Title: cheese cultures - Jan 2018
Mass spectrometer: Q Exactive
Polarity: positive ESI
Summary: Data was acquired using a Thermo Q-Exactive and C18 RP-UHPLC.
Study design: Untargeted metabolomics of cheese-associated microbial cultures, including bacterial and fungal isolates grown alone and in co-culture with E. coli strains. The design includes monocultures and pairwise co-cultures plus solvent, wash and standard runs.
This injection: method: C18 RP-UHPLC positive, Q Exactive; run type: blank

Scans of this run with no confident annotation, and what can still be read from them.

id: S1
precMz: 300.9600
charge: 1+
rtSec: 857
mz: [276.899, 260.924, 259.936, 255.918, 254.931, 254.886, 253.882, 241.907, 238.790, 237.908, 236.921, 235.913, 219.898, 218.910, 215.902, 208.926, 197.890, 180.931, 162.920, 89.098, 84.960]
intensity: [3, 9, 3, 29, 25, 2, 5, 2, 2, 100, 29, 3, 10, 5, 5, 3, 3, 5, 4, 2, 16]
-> Likely inorganic or metal-containing ion. Estimated probability 0.80.

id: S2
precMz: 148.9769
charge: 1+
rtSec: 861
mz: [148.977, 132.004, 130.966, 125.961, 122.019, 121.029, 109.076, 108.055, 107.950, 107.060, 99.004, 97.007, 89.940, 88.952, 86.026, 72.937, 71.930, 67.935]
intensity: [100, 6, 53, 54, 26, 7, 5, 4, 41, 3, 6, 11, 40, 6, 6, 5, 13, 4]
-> Likely inorganic or metal-containing ion. Estimated probability 0.80.

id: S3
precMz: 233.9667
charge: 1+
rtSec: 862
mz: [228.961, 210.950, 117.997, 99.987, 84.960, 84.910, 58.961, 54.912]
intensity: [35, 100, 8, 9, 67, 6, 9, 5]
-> Likely inorganic or metal-containing ion. Estimated probability 0.80.

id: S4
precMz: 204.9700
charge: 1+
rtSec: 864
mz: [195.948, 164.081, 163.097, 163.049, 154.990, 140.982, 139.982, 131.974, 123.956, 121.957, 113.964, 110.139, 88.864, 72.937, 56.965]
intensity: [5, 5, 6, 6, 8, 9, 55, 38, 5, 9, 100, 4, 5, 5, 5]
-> Likely inorganic or metal-containing ion. Estimated probability 0.80.

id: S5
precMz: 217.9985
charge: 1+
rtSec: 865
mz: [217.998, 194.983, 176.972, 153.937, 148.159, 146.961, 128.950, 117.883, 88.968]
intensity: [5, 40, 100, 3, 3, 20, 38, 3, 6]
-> Likely inorganic or metal-containing ion. Estimated probability 0.80.

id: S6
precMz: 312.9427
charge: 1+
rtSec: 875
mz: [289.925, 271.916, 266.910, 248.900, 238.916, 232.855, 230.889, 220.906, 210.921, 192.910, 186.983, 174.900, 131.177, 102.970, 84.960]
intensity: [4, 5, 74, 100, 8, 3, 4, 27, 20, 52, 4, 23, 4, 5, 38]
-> Likely inorganic or metal-containing ion. Estimated probability 0.80.

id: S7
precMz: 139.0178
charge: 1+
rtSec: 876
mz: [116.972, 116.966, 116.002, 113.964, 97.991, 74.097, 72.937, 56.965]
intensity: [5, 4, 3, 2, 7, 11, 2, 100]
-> Likely inorganic or metal-containing ion. Estimated probability 0.80.

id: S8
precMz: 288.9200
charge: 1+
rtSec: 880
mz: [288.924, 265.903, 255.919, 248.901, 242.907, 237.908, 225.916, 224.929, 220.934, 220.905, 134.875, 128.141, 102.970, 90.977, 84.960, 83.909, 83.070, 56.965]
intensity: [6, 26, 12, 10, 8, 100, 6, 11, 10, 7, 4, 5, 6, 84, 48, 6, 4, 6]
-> Likely inorganic or metal-containing ion. Estimated probability 0.80.

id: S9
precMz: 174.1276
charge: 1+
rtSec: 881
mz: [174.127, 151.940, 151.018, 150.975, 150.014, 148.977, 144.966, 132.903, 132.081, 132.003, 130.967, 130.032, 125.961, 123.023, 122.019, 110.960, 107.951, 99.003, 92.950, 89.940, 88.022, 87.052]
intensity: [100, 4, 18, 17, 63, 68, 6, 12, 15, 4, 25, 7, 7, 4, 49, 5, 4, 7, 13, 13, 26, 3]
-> Neutral losses: C3H6 to 132.081. Ion formula probably C12H16N+. Much of the strong signal is not assigned to this ion.

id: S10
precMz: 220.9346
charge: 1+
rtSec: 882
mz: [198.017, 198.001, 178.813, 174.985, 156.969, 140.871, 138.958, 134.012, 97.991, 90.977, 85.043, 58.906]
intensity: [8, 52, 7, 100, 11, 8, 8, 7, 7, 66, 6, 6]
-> Likely inorganic or metal-containing ion. Estimated probability 0.80.

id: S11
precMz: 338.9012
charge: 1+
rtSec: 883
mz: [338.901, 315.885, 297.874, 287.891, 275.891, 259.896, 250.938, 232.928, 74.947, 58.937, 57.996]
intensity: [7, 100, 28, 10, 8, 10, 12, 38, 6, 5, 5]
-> Likely inorganic or metal-containing ion. Estimated probability 0.80.

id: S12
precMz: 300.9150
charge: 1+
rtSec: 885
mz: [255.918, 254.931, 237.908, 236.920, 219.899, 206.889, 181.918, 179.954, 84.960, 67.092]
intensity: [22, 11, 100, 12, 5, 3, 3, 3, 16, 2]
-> Likely inorganic or metal-containing ion. Estimated probability 0.80.

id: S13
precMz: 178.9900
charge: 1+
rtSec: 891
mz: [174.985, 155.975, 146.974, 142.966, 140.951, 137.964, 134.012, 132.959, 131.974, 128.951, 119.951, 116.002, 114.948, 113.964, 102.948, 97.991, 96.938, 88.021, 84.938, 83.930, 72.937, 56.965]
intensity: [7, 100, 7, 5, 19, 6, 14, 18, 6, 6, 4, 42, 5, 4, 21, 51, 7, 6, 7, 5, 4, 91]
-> Likely inorganic or metal-containing ion. Estimated probability 0.80.

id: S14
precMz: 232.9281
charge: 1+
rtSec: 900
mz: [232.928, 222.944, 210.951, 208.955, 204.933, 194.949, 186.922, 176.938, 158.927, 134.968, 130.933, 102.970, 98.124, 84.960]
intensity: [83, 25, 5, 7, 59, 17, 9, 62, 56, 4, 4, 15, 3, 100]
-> Likely inorganic or metal-containing ion. Estimated probability 0.80.

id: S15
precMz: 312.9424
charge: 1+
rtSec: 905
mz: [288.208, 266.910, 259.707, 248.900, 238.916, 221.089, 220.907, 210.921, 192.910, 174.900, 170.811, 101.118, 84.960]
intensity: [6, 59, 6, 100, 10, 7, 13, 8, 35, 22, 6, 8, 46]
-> Likely inorganic or metal-containing ion. Estimated probability 0.80.
